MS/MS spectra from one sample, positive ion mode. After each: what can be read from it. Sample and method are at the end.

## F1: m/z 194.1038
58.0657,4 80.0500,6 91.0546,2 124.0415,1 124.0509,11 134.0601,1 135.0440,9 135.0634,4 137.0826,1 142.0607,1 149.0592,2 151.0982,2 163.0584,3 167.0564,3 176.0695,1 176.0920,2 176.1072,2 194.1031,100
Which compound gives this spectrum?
Ion formula probably C8H12N5O+. Observed at 1.7 min.
Annotated peaks: 58.0657 C3H8N+; 80.0500 C5H6N+; 124.0509 C5H6N3O+; 137.0826 C6H9N4+; 149.0592 C7H7N3O+•; 151.0982 C7H11N4+; 176.0695 C8H8N4O+•; 194.1031 C8H12N5O+ (precursor)

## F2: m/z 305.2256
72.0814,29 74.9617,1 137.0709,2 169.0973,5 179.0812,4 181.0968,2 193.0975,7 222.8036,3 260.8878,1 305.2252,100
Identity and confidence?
No confident formula. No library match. Observed at 1.8 min.

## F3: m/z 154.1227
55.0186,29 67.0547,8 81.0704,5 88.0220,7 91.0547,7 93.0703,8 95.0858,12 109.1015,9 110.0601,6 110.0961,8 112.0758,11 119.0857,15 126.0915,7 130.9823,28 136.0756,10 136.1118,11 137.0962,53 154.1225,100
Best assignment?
Likely gabapentin, NCC1(CC(=O)O)CCCCC1 (C9H17NO2, [M+H-H2O]+). Observed at 1.6 min.
Structure candidates for C9H17NO2 [M+H-H2O]+, most likely first: gabapentin, NCC1(CC(=O)O)CCCCC1, p=0.78; not listed, p=0.22
Annotated peaks: 55.0186 C3H3O+; 67.0547 C5H7+; 81.0704 C6H9+; 91.0547 C7H7+; 93.0703 C7H9+; 95.0858 C7H11+; 109.1015 C8H13+; 110.0601 C6H8NO+; 110.0961 C7H12N+; 112.0758 C6H10NO+; 119.0857 C9H11+; 126.0915 C7H12NO+; 136.1118 C9H14N+; 137.0962 C9H13O+; 154.1225 C9H16NO+ (precursor)

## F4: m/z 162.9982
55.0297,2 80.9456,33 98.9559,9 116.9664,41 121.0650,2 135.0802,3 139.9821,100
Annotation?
Reads as inorganic or metal-containing ion. Observed at 1.7 min.

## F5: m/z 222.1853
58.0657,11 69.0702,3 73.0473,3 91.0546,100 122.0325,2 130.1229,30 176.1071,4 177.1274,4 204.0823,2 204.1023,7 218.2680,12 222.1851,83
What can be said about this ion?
Ion C14H24NO+, likely [M]+ of C14H24NO; structure open. Likely class: Benzene and substituted derivatives. Observed at 1.8 min.
Structure candidates for C14H24NO [M]+, most likely first: C[N+](C)(CCCCCO)Cc1ccccc1 (in silico), p=0.19; not listed, p=0.81
Annotated peaks: 58.0657 C3H8N+; 91.0546 C7H7+; 130.1229 C7H16NO+; 222.1851 C14H24NO+ (precursor)

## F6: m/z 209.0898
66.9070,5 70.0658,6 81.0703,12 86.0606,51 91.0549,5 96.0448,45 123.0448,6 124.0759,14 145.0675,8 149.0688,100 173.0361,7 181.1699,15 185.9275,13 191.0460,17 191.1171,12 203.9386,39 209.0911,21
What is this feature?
Mass differences fit C2H4O2 to 149.0688. By mass alone: 124.0759 C7H10NO+, 96.0448 C5H6NO+, 86.0606 C4H8NO+, 81.0703 C6H9+. No confident formula. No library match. Observed at 1.6 min.

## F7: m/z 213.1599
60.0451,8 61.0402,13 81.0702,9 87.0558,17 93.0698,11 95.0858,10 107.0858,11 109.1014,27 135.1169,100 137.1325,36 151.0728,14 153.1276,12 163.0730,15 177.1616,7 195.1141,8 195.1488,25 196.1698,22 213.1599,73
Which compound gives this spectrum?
Ion C11H21N2O2+, likely [M+H]+ of C11H20N2O2; structure open. Observed at 1.7 min.
Annotated peaks: 60.0451 C2H6NO+; 81.0702 C6H9+; 87.0558 C3H7N2O+; 93.0698 C7H9+; 95.0858 C7H11+; 107.0858 C8H11+; 109.1014 C8H13+; 135.1169 C10H15+; 137.1325 C10H17+; 153.1276 C10H17O+; 195.1488 C11H19N2O+; 213.1599 C11H21N2O2+ (precursor)

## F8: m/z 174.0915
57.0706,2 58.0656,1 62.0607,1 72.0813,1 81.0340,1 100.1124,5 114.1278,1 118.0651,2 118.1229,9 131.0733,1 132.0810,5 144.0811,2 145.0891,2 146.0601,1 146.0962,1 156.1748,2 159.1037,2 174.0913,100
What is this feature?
Ion formula C11H12NO+; adduct and structure open. Observed at 1.6 min.

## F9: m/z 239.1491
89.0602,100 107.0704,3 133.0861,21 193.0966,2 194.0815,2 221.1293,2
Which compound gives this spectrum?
[M+H]+ of C10H22O6; best candidate, uncertain: pentaethylene glycol, OCCOCCOCCOCCOCCO. Likely class: Organooxygen compounds. Observed at 1.6 min.
Structure candidates for C10H22O6 [M+H]+, most likely first: pentaethylene glycol, OCCOCCOCCOCCOCCO, p=0.59; not listed, p=0.41
Annotated peaks: 89.0602 C4H9O2+; 133.0861 C6H13O3+

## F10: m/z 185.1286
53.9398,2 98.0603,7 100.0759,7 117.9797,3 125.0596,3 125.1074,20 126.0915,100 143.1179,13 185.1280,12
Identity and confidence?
Likely N-[3-(2-oxopyrrolidin-1-yl)propyl]acetamide, CC(=O)NCCCN1CCCC1=O (C9H16N2O2, [M+H]+). Likely class: Pyrrolidines. Observed at 1.7 min.
Structure candidates for C9H16N2O2 [M+H]+, most likely first: N-[3-(2-oxopyrrolidin-1-yl)propyl]acetamide, CC(=O)NCCCN1CCCC1=O, p=0.75; not listed, p=0.25
Annotated peaks: 98.0603 C5H8NO+; 100.0759 C5H10NO+; 125.1074 C7H13N2+; 126.0915 C7H12NO+ from *CCCN1CCCC1=O; 143.1179 C7H15N2O+; 185.1280 C9H17N2O2+ (precursor)

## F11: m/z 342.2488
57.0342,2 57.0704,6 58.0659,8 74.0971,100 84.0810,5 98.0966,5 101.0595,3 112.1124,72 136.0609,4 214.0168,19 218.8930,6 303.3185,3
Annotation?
By mass alone: 112.1124 C7H14N+, 98.0966 C6H12N+, 84.0810 C5H10N+, 57.0704 C4H9+. No confident formula. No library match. Observed at 1.6 min.

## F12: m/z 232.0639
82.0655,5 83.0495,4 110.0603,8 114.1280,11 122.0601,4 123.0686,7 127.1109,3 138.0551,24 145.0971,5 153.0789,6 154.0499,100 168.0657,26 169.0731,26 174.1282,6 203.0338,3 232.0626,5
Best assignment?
Ion C9H14NO4S+, likely [M+H]+ of C9H13NO4S; structure open. This spectrum alone may not be enough to confirm it. Observed at 1.6 min.
Structure candidates for C9H13NO4S [M+H]+, most likely first: 3,4-dimethoxy-2-(methylsulfonylmethyl)pyridine, COc1ccnc(CS(C)(=O)=O)c1OC, p=0.40; not listed, p=0.60
Annotated peaks: 82.0655 C5H8N+; 110.0603 C6H8NO+; 122.0601 C7H8NO+; 138.0551 C7H8NO2+; 154.0499 C7H8NO3+; 168.0657 C8H10NO3+; 169.0731 C8H11NO3+•; 232.0626 C9H14NO4S+ (precursor)

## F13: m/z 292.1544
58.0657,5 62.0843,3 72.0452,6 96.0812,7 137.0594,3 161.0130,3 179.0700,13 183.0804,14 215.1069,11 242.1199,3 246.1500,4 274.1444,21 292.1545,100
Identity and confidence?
Ion C16H22NO4+, likely [M+H]+ of C16H21NO4; structure open. Observed at 1.7 min.
Annotated peaks: 58.0657 C3H8N+; 72.0452 C3H6NO+; 96.0812 C6H10N+; 137.0594 C8H9O2+; 179.0700 C10H11O3+; 183.0804 C13H11O+; 215.1069 C14H15O2+; 246.1500 C15H20NO2+; 274.1444 C16H20NO3+; 292.1545 C16H22NO4+ (precursor)

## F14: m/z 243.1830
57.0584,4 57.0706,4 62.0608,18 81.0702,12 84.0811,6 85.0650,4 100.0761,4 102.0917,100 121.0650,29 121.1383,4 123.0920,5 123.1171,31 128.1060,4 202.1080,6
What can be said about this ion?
By mass alone: 123.1171 C9H15+, 102.0917 C5H12NO+, 84.0811 C5H10N+, 81.0702 C6H9+. No confident formula. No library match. Observed at 1.7 min.

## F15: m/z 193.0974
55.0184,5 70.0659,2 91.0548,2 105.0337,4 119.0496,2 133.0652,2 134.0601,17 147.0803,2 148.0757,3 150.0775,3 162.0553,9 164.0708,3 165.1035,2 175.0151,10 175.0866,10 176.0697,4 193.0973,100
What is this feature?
Ion formula probably C10H13N2O2+. Observed at 1.6 min.
Annotated peaks: 55.0184 C3H3O+; 70.0659 C4H8N+; 91.0548 C7H7+; 105.0337 C7H5O+; 119.0496 C8H7O+; 133.0652 C9H9O+; 134.0601 C8H8NO+; 148.0757 C9H10NO+; 162.0553 C9H8NO2+; 164.0708 C9H10NO2+; 175.0866 C10H11N2O+; 193.0973 C10H13N2O2+ (precursor)

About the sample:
Source given for the study: environmental samples
Acquired on: Q Exactive HF
Preparation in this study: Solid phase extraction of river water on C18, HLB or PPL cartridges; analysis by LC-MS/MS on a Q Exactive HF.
Sample: extract: PPL solid phase extraction; material: river water dissolved organic matter
Dataset: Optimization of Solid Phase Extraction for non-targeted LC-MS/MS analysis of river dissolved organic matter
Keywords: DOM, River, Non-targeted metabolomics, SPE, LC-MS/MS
